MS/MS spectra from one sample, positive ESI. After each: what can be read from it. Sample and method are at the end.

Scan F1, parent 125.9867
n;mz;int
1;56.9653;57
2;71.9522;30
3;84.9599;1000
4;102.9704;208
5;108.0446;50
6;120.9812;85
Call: Probably not a sample metabolite as such: calcium adduct ion, CaC3H4NO2+. Estimated probability 0.65. Retention 1.1 min.

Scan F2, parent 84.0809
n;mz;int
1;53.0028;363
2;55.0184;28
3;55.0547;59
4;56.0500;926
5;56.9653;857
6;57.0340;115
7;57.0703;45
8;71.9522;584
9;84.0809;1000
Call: Composition C5H10N+; not identified further. Retention 1.1 min.

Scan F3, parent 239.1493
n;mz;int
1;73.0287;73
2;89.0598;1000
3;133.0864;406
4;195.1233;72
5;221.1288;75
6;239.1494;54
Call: Likely pentaethylene glycol, OCCOCCOCCOCCOCCO (C10H22O6, [M+H]+). Estimated probability 0.90. Retention 1.1 min.
Fragment ions: 239.1494: C10H23O6+ precursor | 195.1233: C8H19O5+ loss of C2H4O | 133.0864: C6H13O3+ (*CCOCCOCCO) | 89.0598: C4H9O2+ (*CCOCCO) | 73.0287: C3H5O2+
Structure candidates for C10H22O6 [M+H]+, most likely first: pentaethylene glycol, OCCOCCOCCOCCOCCO: 0.90 | not listed: 0.10

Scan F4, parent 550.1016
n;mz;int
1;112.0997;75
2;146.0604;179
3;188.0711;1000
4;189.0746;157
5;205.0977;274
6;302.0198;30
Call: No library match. Tentative formulas, best first: C16H28N3O14S2+ (77% of fragment height). Retention 1.2 min.

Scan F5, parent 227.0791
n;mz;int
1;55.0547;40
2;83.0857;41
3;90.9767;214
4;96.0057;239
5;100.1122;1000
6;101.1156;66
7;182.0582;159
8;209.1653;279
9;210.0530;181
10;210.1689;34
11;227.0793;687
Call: Composition C11H12N2NaO2+; not identified further. Retention 1.2 min.

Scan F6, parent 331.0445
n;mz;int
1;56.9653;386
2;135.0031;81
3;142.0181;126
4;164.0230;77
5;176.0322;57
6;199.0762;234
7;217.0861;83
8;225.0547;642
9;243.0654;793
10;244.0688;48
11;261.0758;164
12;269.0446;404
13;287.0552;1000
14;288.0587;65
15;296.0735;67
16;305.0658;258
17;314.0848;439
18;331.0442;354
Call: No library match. Tentative formulas, best first: C16H11O8+ (46% of fragment height); C10H12N4O7P+ (53% of fragment height). The first would be C16H10O8 as [M+H]+. Under C16H11O8+: fragment formulas: 287.0552 C15H11O6+, 269.0446 C15H9O5+, 243.0654 C14H11O4+, 225.0547 C14H9O3+, 199.0762 C13H11O2+. Losses from the precursor: CO2 to 287.0552. Retention 1.2 min.

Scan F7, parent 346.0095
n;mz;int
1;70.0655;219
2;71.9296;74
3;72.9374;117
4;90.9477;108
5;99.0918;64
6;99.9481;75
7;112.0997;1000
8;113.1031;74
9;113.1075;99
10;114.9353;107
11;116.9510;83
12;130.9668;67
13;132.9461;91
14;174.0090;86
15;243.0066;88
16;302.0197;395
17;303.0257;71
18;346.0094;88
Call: Probably not a sample metabolite as such: iron adduct ion, FeC10H14N2O8+. Estimated probability 0.67. Retention 1.2 min.

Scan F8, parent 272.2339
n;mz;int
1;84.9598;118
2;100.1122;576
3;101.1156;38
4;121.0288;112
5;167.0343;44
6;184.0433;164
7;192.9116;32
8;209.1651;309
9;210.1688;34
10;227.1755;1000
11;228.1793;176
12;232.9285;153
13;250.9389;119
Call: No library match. Tentative formulas, best first: C14H30N3O2+ (44% of fragment height). Losses from the precursor: C2H7N to 227.1755. By mass alone: 100.1122 C6H14N+. Retention 1.2 min.

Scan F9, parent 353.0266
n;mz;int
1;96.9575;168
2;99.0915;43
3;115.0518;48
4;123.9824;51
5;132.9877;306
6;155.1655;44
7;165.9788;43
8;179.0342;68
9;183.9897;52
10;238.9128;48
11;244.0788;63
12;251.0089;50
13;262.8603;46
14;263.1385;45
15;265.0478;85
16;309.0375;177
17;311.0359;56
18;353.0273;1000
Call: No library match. Formula: undetermined. Losses from the precursor: CO2 to 309.0375. By mass alone: 99.0915 C5H11N2+. Retention 1.2 min.

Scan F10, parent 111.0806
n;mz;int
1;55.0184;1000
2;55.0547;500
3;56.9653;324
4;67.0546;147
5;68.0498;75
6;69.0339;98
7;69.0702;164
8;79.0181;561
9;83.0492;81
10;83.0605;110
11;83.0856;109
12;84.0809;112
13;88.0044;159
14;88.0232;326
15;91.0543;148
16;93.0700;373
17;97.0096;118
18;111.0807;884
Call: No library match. Formula: undetermined. Losses from the precursor: H2O to 93.0700, CO to 83.0856, C2H2O to 69.0702, C4H8 to 55.0184. By mass alone: 93.0700 C7H9+, 83.0856 C6H11+, 83.0605 C4H7N2+, 83.0492 C5H7O+, 69.0702 C5H9+, 69.0339 C4H5O+, 68.0498 C4H6N+, 67.0546 C5H7+, 55.0547 C4H7+, 55.0184 C3H3O+. Retention 1.2 min.

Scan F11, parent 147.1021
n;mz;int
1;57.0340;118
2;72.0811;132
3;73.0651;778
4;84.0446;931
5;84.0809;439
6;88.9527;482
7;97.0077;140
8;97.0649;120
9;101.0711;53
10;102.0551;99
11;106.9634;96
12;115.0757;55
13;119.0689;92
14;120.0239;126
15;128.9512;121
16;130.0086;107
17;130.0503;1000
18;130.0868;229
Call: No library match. Formula: undetermined. By mass alone: 115.0757 C6H11O2+, 102.0551 C4H8NO2+, 101.0711 C4H9N2O+, 84.0809 C5H10N+, 73.0651 C4H9O+, 72.0811 C4H10N+, 57.0340 C3H5O+. Commonly read as 84.0809 (lysine or pipecolate immonium), though other structures fit. Retention 1.3 min.

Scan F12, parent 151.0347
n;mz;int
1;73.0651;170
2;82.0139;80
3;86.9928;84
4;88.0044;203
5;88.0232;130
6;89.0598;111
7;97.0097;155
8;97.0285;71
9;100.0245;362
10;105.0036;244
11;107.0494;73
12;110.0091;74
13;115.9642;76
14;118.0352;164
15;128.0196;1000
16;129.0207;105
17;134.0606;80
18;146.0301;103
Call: Probably not a sample metabolite as such: magnesium adduct ion, MgC5H7N2O2+. This scan alone may not settle the call. Estimated probability 0.73. Retention 1.3 min.

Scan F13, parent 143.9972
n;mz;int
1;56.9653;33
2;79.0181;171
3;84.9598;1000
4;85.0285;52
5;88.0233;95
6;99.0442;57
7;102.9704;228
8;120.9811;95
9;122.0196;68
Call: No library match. Formula: undetermined. By mass alone: 79.0181 C5H3O+. Retention 1.3 min.

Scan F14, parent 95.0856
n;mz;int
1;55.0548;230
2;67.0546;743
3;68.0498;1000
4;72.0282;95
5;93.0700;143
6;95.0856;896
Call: Composition C7H11+; not identified further. Retention 1.3 min.

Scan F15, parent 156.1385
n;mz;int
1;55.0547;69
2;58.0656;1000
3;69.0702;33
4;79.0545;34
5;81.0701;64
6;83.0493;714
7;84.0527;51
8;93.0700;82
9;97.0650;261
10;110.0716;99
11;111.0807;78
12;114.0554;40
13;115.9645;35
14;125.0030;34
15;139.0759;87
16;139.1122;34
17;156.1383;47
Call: Tentatively Triacetonamine, CC1(C)CC(=O)CC(C)(C)N1 (C9H17NO, [M+H]+). Estimated probability 0.65. Retention 1.3 min.
Fragment ions: 156.1383: C9H18NO+ precursor | 111.0807: C7H11O+ loss of C2H7N | 97.0650: C6H9O+ loss of C3H9N | 93.0700: C7H9+ loss of C2H9NO | 83.0493: C5H7O+ loss of C4H11N | 81.0701: C6H9+ loss of C3H9NO | 58.0656: C3H8N+ loss of C6H10O | 55.0547: C4H7+
Structure candidates for C9H17NO [M+H]+, most likely first: Triacetonamine, CC1(C)CC(=O)CC(C)(C)N1: 0.65 | 6-amino-2-methyloct-2-en-4-one, CCC(N)CC(=O)C=C(C)C: 0.03 | not listed: 0.32

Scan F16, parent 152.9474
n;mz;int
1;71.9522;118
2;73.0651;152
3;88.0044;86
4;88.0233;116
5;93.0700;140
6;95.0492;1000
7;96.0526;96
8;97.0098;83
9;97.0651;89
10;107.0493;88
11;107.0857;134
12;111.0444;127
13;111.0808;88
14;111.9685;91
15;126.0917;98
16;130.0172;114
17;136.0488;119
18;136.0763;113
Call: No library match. Formula: undetermined. Retention 1.4 min.

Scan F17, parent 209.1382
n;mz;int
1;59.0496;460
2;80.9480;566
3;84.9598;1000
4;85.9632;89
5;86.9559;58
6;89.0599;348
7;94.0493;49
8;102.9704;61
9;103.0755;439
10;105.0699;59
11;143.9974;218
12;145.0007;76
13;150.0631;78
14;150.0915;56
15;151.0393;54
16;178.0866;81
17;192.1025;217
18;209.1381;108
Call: Composition C9H21O5+; not identified further. Some main peaks are unassigned, so the spectrum may be mixed. Retention 1.4 min.

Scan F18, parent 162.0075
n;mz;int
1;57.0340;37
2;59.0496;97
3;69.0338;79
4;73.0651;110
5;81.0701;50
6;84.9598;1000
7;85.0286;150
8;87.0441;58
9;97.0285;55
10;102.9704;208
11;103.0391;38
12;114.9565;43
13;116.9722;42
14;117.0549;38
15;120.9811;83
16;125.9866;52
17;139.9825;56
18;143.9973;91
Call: Probably not a sample metabolite as such: calcium adduct ion, CaC3H8NO4+. Estimated probability 0.75. Retention 1.4 min.

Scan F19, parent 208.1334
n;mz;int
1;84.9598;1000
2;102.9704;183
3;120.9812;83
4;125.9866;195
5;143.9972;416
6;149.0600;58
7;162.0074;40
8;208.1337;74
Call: Ion formula probably C12H18NO2+. Some main peaks are unassigned, so the spectrum may be mixed. Retention 1.4 min.

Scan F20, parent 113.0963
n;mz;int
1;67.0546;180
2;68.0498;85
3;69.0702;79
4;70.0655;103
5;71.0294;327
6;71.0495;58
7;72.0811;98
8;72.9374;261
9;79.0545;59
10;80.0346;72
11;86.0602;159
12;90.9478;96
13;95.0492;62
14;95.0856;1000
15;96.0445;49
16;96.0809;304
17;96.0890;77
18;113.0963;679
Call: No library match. Formula: undetermined. Losses from the precursor: H2O to 95.0856, C2H6O to 67.0546. By mass alone: 95.0856 C7H11+, 72.0811 C4H10N+, 71.0495 C4H7O+, 70.0655 C4H8N+, 69.0702 C5H9+, 68.0498 C4H6N+, 67.0546 C5H7+. Retention 1.4 min.

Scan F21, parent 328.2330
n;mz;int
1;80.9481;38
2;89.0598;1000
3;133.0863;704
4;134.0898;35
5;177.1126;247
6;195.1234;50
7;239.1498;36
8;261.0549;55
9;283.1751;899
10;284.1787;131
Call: Tentatively CCOCCOCCOCCOCCOCCOCCO (C14H30O7, [M+NH4]+). Estimated probability 0.62. Retention 1.5 min.
Fragment ions: 283.1751: C12H27O7+ loss of C2H7N | 195.1234: C8H19O5+ | 177.1126: C8H17O4+ | 133.0863: C6H13O3+ | 89.0598: C4H9O2+
Structure candidates for C14H30O7 [M+NH4]+, most likely first: CCOCCOCCOCCOCCOCCOCCO: 0.62 | not listed: 0.38

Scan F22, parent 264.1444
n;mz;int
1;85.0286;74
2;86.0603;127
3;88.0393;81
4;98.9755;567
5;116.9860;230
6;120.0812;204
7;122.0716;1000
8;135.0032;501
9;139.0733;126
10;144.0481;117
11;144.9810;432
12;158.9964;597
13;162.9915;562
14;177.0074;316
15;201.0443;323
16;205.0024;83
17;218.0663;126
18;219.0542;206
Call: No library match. Formula: undetermined. By mass alone: 122.0716 C6H8N3+, 88.0393 C3H6NO2+, 86.0603 C4H8NO+, 85.0286 C4H5O2+. Retention 1.5 min.

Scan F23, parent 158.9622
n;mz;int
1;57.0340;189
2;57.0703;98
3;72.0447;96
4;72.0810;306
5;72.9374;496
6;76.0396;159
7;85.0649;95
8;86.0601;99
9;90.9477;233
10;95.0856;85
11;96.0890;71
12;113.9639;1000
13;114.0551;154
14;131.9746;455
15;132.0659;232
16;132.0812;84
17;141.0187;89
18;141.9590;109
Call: Probably not a sample metabolite as such: iron adduct ion, FeC3H5NO3+. Estimated probability 0.96. Retention 1.5 min.

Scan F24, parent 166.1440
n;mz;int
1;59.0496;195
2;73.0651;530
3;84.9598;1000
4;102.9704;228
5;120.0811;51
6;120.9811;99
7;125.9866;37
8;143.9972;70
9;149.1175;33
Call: Ion C7H20NO3+, likely [M+NH4]+ of C7H16O3; structure open. Some main peaks are unassigned, so the spectrum may be mixed. Retention 1.5 min.

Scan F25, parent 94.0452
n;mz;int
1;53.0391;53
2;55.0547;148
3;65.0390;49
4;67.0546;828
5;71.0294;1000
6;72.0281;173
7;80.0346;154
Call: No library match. Formula: undetermined. Retention 1.5 min.

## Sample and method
Source: Mus musculus
Instrument: Q Exactive
This injection: time: 10 weeks; material: blood plasma
Project: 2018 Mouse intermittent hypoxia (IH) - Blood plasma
Tags: intermittent hypoxia, Blood plasma
